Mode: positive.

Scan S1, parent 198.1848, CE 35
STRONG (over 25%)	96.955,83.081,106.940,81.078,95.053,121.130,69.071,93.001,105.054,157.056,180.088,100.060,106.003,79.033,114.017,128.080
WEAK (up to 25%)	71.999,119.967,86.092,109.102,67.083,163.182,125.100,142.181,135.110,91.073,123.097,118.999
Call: Best ion formula, uncertain: C12H24NO+. This scan alone may not settle the call. Some main peaks are unassigned, so the spectrum may be mixed. The spectrum may be mixed. tR 1440 s.

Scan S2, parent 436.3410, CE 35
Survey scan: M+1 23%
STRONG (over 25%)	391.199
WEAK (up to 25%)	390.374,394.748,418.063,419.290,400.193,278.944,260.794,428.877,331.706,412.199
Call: Best ion formula, uncertain: C26H46NO4+. This scan alone may not settle the call. Some main peaks are unassigned, so the spectrum may be mixed. tR 1441 s.

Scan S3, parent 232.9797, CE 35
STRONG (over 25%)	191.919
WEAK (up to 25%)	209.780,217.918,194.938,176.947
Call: Reads as inorganic or metal-containing ion. Confidence 0.80. tR 1452 s.

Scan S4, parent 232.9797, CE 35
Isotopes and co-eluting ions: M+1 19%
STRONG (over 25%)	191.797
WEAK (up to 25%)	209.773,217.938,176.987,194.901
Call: Reads as inorganic or metal-containing ion. This scan alone may not settle the call. Confidence 0.78. tR 1454 s.

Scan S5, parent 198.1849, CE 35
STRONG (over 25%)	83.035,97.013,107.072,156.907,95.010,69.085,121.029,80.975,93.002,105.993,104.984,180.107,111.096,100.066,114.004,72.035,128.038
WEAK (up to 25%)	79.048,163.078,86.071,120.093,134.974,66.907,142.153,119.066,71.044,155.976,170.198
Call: Best ion formula, uncertain: C12H24NO+. Some main peaks are unassigned, so the spectrum may be mixed. tR 1466 s.

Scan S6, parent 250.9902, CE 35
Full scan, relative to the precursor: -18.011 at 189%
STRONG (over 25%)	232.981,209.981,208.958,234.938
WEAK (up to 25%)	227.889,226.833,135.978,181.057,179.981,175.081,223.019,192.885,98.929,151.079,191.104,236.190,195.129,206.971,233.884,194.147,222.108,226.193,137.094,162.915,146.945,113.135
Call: Reads as inorganic or metal-containing ion. Confidence 0.65. tR 1471 s.

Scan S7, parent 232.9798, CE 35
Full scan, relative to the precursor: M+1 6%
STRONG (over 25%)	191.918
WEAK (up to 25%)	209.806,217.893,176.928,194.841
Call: Reads as inorganic or metal-containing ion. Confidence 0.65. tR 1478 s.

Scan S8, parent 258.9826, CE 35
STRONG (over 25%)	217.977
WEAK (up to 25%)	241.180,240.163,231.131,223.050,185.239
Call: Best ion formula, uncertain: C7H8BrN4O2+. Some main peaks are unassigned, so the spectrum may be mixed. tR 1486 s.

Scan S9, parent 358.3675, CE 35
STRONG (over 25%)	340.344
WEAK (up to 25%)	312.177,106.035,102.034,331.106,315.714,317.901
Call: Best ion formula, uncertain: C22H48NO2+. Some main peaks are unassigned, so the spectrum may be mixed. tR 1491 s.

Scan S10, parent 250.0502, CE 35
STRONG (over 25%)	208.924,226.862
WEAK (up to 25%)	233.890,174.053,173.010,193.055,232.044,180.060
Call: Reads as inorganic or metal-containing ion. Confidence 0.65. tR 1493 s.

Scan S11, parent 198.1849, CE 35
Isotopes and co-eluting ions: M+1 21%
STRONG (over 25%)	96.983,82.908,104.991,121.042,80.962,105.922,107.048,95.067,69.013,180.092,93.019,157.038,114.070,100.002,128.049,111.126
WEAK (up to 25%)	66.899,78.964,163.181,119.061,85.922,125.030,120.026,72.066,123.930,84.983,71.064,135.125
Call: Unknown. tR 1494 s.

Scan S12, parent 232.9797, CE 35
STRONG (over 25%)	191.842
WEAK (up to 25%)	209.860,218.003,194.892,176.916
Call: Reads as inorganic or metal-containing ion. Confidence 0.80. tR 1501 s.

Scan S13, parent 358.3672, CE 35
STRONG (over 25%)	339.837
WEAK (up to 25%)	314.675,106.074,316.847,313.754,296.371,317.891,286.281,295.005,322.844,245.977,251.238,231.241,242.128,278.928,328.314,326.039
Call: Best ion formula, uncertain: C22H48NO2+. Some main peaks are unassigned, so the spectrum may be mixed. tR 1502 s.

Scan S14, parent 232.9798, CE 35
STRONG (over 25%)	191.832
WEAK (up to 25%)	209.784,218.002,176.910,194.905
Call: Reads as inorganic or metal-containing ion. This scan alone may not settle the call. Confidence 0.78. tR 1503 s.

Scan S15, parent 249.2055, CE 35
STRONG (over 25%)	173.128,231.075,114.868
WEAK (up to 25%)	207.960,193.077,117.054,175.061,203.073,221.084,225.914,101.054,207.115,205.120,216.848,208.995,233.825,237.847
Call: Unknown. tR 1512 s.

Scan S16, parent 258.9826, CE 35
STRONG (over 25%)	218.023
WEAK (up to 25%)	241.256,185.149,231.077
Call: Best ion formula, uncertain: C7H8BrN4O2+. Some main peaks are unassigned, so the spectrum may be mixed. tR 1514 s.

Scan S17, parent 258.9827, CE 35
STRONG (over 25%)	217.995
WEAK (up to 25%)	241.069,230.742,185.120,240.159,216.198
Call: Best ion formula, uncertain: C7H8BrN4O2+. Some main peaks are unassigned, so the spectrum may be mixed. tR 1516 s.

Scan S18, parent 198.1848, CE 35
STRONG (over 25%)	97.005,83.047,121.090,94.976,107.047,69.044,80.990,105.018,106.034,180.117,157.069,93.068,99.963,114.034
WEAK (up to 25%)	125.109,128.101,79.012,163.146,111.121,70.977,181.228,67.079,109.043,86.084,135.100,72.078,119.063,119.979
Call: Best ion formula, uncertain: C12H24NO+. Some main peaks are unassigned, so the spectrum may be mixed. The spectrum may be mixed. tR 1517 s.

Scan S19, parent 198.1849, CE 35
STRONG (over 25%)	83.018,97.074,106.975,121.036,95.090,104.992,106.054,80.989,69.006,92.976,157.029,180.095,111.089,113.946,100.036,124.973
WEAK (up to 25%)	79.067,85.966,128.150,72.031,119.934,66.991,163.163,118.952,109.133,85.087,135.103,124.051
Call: Best ion formula, uncertain: C12H24NO+. Some main peaks are unassigned, so the spectrum may be mixed. tR 1520 s.

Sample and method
MS platform: LTQ-FT (Thermo Fisher Scientific)
Sample metadata: a blank or control run
Title: LC-MS analysis of parsley
Accession: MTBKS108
